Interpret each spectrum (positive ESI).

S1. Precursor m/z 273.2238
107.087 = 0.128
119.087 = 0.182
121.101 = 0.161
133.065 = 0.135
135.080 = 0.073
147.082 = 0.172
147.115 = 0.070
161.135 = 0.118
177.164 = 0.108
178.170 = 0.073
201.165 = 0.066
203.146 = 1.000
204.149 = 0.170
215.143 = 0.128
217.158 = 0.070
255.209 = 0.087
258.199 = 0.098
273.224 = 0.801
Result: Candidate ion formulas, none certain: C16H33OS+, score 0.35. tR 10.1 min.

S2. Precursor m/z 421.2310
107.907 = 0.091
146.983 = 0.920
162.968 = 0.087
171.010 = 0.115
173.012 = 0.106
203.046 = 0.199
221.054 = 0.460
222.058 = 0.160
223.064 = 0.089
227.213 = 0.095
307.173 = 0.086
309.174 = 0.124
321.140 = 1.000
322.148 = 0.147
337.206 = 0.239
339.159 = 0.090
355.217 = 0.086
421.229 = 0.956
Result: [M+Na]+ of C18H39O7P; best candidate, uncertain: Tri(butoxyethyl)phosphate, CCCCOCCOP(=O)(OCCOCCCC)OCCOCCCC. Likely class: Organic phosphoric acids and derivatives. Confidence 0.62. tR 9.2 min.
Chance of each structure for C18H39O7P [M+Na]+: Tri(butoxyethyl)phosphate, CCCCOCCOP(=O)(OCCOCCCC)OCCOCCCC (0.67); something else (0.33)

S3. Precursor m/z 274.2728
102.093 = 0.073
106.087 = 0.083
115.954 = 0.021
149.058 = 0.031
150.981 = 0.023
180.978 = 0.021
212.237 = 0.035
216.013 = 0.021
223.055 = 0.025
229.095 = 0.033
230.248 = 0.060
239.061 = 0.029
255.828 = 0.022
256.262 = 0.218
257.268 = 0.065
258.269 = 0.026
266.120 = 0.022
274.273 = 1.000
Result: Losses from the precursor: H2O to 256.262. Ion formula probably C16H36NO2+. Confidence 0.89. tR 7.0 min.
Chance of each structure: Lauryldiethanolamine, CCCCCCCCCCCCN(CCO)CCO as [M+H]+ (0.10); Palmitic acid, CCCCCCCCCCCCCCCC(=O)O as [M+NH4]+ (0.08); something else (0.82)

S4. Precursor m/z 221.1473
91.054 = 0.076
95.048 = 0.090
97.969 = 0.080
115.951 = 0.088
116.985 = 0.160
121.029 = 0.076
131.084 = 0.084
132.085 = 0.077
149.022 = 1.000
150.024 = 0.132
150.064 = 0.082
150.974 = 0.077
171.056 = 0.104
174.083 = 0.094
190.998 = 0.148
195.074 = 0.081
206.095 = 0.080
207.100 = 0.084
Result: No annotation. tR 6.5 min.

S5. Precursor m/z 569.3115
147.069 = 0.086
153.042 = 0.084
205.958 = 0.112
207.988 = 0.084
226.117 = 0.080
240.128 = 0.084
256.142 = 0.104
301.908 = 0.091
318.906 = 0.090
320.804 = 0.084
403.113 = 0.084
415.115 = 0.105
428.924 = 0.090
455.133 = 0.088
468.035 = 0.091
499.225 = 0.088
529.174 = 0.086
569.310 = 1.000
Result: Ion formula probably C24H50NaO13+. Another ion of the same compound would help confirm this. tR 3.7 min.

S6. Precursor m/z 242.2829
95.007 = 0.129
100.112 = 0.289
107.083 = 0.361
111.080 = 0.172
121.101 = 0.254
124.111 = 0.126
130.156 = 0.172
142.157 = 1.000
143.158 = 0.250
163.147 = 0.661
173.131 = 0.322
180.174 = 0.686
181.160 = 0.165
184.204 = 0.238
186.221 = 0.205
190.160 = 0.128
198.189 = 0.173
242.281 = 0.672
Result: Losses from the precursor: C4H8 to 186.221. Ion formula probably C16H36N+. Some main peaks are unassigned, so the spectrum may be mixed. tR 6.0 min.

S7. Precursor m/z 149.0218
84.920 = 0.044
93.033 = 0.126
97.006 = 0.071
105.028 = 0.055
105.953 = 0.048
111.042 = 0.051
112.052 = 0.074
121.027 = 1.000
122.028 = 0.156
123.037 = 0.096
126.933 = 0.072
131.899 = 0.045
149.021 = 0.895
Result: Losses from the precursor: CO to 121.027. Candidate ion formulas, none certain: C8H5O3+, score 0.58. Top candidate: [M+H]+ of C8H4O3. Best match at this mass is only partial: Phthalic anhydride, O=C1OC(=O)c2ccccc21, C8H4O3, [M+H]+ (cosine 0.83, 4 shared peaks). tR 9.4 min.

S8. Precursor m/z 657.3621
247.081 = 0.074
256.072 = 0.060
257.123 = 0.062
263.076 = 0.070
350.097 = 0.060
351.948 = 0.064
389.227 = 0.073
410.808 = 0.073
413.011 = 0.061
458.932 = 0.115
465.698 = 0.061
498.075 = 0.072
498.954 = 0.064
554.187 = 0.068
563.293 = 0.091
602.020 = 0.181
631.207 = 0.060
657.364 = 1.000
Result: Ion formula probably C28H58NaO15+. Another ion of the same compound would help confirm this. tR 4.0 min.

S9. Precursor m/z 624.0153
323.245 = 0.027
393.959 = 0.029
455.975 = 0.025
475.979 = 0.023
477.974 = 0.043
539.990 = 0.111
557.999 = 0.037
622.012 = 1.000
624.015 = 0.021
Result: Reads as inorganic or metal-containing ion. Confidence 0.80. tR 9.6 min.

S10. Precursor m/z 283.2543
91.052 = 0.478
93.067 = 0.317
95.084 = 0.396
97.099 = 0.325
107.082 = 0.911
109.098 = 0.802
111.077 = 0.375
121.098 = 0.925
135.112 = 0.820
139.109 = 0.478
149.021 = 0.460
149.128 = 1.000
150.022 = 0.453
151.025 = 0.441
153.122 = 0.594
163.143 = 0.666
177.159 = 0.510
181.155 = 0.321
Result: Not annotated. tR 9.6 min.

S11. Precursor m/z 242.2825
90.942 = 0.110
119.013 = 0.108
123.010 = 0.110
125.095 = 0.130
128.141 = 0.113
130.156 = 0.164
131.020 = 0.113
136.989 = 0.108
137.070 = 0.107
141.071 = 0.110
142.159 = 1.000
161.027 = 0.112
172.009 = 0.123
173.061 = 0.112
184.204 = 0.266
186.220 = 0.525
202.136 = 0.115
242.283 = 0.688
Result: Losses from the precursor: C4H8 to 186.220. [M]+ of C16H36N; best candidate, uncertain: Tetrabutylammonium, CCCC[N+](CCCC)(CCCC)CCCC. tR 5.7 min.

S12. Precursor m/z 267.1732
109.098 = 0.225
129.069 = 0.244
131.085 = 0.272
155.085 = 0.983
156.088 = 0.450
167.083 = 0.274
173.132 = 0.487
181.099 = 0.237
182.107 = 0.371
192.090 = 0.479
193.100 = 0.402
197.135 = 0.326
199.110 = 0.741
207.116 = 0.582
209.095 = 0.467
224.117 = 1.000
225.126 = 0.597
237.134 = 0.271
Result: Losses from the precursor: C3H6 to 225.126, C5H8 to 199.110. Ion formula probably C19H23O+. Confidence 0.57. tR 9.4 min.

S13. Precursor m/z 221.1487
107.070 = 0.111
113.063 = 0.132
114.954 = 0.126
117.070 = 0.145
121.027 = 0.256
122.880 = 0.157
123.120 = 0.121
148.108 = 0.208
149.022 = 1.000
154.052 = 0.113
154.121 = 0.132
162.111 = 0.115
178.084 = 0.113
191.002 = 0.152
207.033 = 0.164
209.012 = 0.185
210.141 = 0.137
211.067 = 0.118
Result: Fragments with one fitting formula: 107.070 C4H11O3+. tR 6.5 min.

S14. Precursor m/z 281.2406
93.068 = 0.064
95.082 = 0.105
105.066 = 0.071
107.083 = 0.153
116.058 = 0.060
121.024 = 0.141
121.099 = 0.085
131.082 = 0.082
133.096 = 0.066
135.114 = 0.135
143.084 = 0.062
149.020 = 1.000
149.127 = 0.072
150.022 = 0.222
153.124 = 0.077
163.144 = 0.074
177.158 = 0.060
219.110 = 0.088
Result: Fragments with one fitting formula: 149.127 C6H17N2O2+. tR 9.9 min.

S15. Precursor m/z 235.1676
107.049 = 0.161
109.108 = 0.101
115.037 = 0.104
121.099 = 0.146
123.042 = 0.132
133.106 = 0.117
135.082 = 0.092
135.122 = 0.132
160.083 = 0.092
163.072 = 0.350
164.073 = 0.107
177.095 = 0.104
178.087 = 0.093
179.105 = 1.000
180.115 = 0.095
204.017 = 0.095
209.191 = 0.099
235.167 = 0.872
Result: Losses from the precursor: C4H8 to 179.105. Ion formula probably C15H23O2+. Confidence 0.54. tR 8.8 min.

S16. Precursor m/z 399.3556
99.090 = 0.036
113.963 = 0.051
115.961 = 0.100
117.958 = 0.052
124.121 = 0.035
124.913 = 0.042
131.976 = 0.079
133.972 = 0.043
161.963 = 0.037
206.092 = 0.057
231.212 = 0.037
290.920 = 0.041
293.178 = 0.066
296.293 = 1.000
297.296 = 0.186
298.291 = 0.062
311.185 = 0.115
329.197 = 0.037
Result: C23H47N2O3+; most likely C23H46N2O3 as [M+H]+. No structure assigned. Confidence 0.77. tR 8.6 min.
Chance of each structure for C23H46N2O3 [M+H]+: pendecamaine, CCCCCCCCCCCCCCCC(=O)NCCC[N+](C)(C)CC(=O)[O-] (0.50); something else (0.50)

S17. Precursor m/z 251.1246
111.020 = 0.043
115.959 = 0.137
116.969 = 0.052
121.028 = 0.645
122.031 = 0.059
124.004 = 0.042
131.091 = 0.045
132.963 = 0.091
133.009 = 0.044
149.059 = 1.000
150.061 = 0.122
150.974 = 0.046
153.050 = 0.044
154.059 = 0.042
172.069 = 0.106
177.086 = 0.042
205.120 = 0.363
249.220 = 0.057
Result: Losses from the precursor: CH2O2 to 205.120. tR 6.0 min.

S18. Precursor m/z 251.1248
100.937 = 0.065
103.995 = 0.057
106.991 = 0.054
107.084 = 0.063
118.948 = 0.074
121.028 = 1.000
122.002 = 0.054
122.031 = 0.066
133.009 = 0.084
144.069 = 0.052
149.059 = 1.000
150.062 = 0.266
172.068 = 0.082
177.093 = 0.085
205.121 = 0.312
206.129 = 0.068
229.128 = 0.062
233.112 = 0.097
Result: Losses from the precursor: CH2O2 to 205.121. tR 6.0 min.

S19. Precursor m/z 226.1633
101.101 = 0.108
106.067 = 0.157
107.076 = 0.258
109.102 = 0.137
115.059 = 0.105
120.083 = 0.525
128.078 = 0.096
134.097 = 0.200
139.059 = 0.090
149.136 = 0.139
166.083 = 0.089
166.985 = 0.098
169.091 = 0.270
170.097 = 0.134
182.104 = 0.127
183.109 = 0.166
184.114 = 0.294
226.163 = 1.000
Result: Fragments with one fitting formula: 109.102 C8H13+. Candidate ion formulas, none certain: C13H24NS+, score 0.19. tR 10.0 min.

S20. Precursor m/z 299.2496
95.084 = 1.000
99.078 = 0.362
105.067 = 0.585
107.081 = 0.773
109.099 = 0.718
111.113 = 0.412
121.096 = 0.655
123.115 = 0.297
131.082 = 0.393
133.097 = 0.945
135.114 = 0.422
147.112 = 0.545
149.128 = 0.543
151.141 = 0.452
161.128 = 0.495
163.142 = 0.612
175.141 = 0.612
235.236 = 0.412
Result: No confident match or formula. tR 9.8 min.

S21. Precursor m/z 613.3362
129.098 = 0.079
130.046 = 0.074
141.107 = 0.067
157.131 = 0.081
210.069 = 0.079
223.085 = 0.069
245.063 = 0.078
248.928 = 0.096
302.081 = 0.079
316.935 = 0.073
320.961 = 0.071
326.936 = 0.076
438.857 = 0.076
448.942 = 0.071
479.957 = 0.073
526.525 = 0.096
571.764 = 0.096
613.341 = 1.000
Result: Ion formula probably C26H54NaO14+. Another ion of the same compound would help confirm this. tR 3.9 min.

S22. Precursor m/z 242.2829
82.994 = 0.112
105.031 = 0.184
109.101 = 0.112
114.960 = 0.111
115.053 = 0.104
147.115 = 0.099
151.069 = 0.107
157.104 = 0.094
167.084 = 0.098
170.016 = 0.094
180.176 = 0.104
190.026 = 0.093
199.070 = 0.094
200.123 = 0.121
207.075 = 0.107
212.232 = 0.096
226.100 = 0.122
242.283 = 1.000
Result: Ion formula probably C16H36N+. tR 7.7 min.

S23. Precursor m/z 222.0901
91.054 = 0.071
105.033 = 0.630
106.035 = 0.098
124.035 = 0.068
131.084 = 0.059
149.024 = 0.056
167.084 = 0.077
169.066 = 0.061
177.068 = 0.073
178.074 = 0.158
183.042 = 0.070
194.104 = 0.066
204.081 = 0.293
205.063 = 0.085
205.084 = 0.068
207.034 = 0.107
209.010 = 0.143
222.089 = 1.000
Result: Losses from the precursor: NH3 to 205.063, H2O to 204.081, CH3NO to 177.068. C15H12NO+; most likely C15H11NO as [M+H]+. No structure assigned. Confidence 0.85. tR 8.4 min.
Chance of each structure for C15H11NO [M+H]+: 2,5-Diphenyloxazole, c1ccc(-c2cnc(-c3ccccc3)o2)cc1 (0.31); 6-methylidene-5H-benzo[c][1]benzazepin-11-one, C=C1Nc2ccccc2C(=O)c2ccccc21 (0.07); something else (0.62)

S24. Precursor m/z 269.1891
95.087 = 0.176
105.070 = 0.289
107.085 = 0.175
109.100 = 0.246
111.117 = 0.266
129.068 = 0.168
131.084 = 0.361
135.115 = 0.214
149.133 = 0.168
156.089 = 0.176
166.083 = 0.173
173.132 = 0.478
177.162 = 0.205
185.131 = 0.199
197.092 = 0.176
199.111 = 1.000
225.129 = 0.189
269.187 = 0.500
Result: Ion formula probably C19H25O+. Confidence 0.57. tR 9.3 min.

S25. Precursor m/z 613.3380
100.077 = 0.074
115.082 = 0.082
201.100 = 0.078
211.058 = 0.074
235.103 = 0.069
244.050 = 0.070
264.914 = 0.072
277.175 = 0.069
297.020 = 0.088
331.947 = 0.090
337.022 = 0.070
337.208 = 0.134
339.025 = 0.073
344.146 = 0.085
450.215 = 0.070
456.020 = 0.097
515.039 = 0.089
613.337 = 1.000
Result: Ion formula probably C26H54NaO14+. Another ion of the same compound would help confirm this. tR 3.8 min.

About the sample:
Mass spectrometer: maXis
Run type: blank
Method: aqueous extract, maXis
Project: Human dataset
